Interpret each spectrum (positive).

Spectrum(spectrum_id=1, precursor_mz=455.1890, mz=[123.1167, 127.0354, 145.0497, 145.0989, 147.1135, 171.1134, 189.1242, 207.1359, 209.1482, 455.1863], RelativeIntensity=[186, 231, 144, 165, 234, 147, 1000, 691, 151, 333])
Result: Composition C22H31O10+; not identified further. Some main peaks are unassigned, so the spectrum may be mixed. RT 2.6 min.

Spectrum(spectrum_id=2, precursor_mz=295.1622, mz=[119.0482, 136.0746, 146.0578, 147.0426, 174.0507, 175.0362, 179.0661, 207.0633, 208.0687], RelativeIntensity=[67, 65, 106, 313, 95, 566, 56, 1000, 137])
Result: Peaks explained: 207.0633 C11H11O4+, 147.0426 C9H7O2+, 146.0578 C9H8NO+. [M+H]+ of C15H22N2O4, probably Sinapoylputrescine, COc1cc(C=CC(=O)NCCCCN)cc(OC)c1O. Confidence 0.76. RT 2.1 min.
Possible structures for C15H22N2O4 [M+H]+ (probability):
- Sinapoylputrescine, COc1cc(C=CC(=O)NCCCCN)cc(OC)c1O (0.76)
- other (0.24)

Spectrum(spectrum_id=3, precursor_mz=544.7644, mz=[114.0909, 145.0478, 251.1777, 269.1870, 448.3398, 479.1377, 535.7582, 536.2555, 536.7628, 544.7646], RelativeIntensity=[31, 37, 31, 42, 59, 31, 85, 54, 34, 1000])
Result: Fragments with one fitting formula: 114.0909 C6H12NO+. Formula: undetermined. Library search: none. RT 2.9 min.

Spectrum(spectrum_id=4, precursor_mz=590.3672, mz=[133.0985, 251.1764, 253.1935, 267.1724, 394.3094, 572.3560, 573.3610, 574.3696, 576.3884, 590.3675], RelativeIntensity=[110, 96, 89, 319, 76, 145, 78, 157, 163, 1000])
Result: Precursor loses H2O to 572.3560. Formula: undetermined. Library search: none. RT 3.1 min.

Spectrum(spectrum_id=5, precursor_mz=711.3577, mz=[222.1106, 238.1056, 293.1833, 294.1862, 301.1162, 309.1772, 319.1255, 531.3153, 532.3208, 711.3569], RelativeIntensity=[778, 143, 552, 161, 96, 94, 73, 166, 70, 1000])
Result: Main product ions: 293.1833 C16H25N2O3+, 222.1106 C12H16NO3+. Ion formula probably C37H51N4O10+. Confidence 0.73. RT 2.7 min.

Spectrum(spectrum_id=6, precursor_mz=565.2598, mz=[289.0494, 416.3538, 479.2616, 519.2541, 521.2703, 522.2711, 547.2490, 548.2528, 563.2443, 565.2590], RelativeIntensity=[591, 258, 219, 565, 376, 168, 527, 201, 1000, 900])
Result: Precursor loses CH2O2 to 519.2541. Ion formula probably C27H42NaO11+. Confidence 0.80. RT 3.6 min.

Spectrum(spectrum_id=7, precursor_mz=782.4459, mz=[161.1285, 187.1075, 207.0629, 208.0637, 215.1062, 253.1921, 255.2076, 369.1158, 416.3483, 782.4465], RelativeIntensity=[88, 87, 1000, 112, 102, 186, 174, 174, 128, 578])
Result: Formula: undetermined. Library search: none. RT 3.7 min.

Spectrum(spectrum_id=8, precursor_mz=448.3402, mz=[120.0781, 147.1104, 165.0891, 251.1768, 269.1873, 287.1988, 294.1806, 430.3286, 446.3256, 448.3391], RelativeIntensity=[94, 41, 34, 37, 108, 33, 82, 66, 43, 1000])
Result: Precursor loses H2O to 430.3286. Composition C27H46NO4+; not identified further. Confidence 0.94. RT 2.9 min.

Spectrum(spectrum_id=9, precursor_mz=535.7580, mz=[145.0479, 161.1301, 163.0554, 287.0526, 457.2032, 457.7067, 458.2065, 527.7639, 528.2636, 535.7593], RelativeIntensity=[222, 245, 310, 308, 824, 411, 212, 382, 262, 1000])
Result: Precursor loses C6H6 to 457.7067. Formula: undetermined. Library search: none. RT 3.2 min.

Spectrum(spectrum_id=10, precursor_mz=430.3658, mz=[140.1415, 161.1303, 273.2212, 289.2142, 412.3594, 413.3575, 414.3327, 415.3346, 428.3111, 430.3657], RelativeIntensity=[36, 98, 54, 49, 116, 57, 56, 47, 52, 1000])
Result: Composition C28H48NO2+; not identified further. This scan alone may not settle the call. RT 3.6 min.

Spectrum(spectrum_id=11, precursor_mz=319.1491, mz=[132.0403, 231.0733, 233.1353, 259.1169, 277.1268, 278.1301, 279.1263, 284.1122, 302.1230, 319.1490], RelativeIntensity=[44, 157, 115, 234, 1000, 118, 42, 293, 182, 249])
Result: Fragments: 284.1122 C14H14N5O2+, 277.1268 C13H17N4O3+, 259.1169 C13H15N4O2+. Ion formula probably C14H19N6O3+. Confidence 0.77. RT 2.0 min.

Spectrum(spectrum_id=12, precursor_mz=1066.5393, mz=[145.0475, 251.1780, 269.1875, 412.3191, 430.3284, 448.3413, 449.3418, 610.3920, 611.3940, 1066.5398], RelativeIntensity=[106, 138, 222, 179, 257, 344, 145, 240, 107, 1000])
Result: C50H84NO23+; most likely C50H83NO23 as [M+H]+. No structure assigned. Class: Steroids and steroid derivatives. Confidence 0.95. RT 2.9 min.
Possible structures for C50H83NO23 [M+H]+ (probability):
- CC1CCC2(NC1)OC1CC3C4CC(O)C5(O)CC(OC6OC(CO)C(OC7OC(CO)C(O)C(OC8OCC(O)C(O)C8O)C7OC7OC(CO)C(O)C(O)C7O)C(O)C6O)CCC5(C)C4CCC3(C)C1C2C (in silico) (0.10)
- CC1CCC2(NC1)OC1CC3C4CC(O)C5CC(OC6OC(CO)C(OC7OC(CO)C(O)C(OC8OCC(O)C(O)C8O)C7OC7OC(CO)C(O)C(O)C7O)C(O)C6O)C(O)CC5(C)C4CCC3(C)C1C2C (in silico) (0.05)
- CC1CNC2C(C)C3C(CC4C5CCC6CC(OC7OC(CO)C(OC8OC(CO)C(O)C(OC9OCC(O)C(O)C9O)C8OC8OC(CO)C(O)C(O)C8O)C(O)C7O)CCC6(C)C5CCC43C)OC2(O)C1O (0.03)
- other (0.82)

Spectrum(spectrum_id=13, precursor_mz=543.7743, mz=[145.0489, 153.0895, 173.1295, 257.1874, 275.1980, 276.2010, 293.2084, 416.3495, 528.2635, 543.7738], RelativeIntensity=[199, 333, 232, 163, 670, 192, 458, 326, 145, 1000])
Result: Formula: undetermined. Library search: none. RT 3.6 min.

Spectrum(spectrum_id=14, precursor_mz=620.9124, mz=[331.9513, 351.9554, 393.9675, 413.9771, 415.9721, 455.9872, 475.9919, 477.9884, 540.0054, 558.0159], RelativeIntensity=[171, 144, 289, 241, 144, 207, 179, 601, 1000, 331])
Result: Reads as inorganic or metal-containing ion. Confidence 0.80. RT 8.2 min.

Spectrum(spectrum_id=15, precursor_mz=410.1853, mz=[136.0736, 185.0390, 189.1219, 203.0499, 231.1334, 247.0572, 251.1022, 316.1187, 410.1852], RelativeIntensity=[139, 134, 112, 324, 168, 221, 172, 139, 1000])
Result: Ion formula probably C19H30NaO8+. What was isolated is the M+1 isotope of that ion. Confidence 0.50. RT 2.4 min.

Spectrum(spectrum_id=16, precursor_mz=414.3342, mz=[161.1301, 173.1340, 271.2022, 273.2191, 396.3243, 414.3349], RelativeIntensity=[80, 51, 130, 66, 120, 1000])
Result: [M+H]+ of C27H43NO2; a weak lead is Solasodine, CC1CCC2(NC1)OC1CC3C4CC=C5CC(O)CCC5(C)C4CCC3(C)C1C2C or something close to it. Class: Steroids and steroid derivatives. Confidence 0.52. RT 4.6 min.
Possible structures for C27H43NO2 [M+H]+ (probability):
- Solasodine, CC1CCC2(NC1)OC1CC3C4CC=C5CC(O)CCC5(C)C4CCC3(C)C1C2C (0.41)
- 5alpha-Spirosolan-3-on, CC1CCC2(NC1)OC1CC3C4CCC5CC(=O)CCC5(C)C4CCC3(C)C1C2C (0.08)
- CC1CCC2(NC1)OC1CC3C4C=CC5CC(O)CCC5(C)C4CCC3(C)C1C2C (0.05)
- CC1CCC2(NC1)OC1CC3C4CCC5CC(O)=CCC5(C)C4CCC3(C)C1C2C (0.05)
- CC1CCNC2(C1)OC1CC3C4CC=C5CC(O)CCC5(C)C4CCC3(C)C1C2C (0.04)
- other (0.37)

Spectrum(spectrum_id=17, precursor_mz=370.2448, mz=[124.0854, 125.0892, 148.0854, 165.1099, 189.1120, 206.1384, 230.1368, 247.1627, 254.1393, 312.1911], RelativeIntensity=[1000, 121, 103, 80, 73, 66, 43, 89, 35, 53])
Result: Formula: undetermined. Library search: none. RT 12.2 min.

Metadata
Species: Solanum lycopersicum
MS platform: maXis
Study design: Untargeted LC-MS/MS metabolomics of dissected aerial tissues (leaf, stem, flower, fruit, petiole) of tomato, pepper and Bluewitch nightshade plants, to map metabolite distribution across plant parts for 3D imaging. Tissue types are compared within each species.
Run details: material: petiole; method: maXis QTOF, C18, positive mode
Data set: 3D Nightshade MaXis
Keywords: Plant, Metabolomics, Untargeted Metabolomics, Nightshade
